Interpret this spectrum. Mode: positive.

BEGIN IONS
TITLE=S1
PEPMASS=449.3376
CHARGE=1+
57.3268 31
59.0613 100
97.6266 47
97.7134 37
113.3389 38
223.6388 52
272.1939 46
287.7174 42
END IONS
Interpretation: Tentative composition C26H45N2O4+. Some main peaks are unassigned, so the spectrum may be mixed. The spectrum may be mixed. Retention 286 s.

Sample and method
Organism or sample type: Homo sapiens
MS platform: Thermo Scientific Q Exactive Orbitrap
Study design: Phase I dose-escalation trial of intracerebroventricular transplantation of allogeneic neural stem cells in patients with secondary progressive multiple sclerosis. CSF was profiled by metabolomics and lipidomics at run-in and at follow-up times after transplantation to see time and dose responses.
Sample: treatment: intracerebroventricular transplantation of allogeneic neural stem cells; method: lipidomics positive mode; clinical group: secondary progressive multiple sclerosis; material: cerebrospinal fluid; time: 12 months after transplantation
Dataset: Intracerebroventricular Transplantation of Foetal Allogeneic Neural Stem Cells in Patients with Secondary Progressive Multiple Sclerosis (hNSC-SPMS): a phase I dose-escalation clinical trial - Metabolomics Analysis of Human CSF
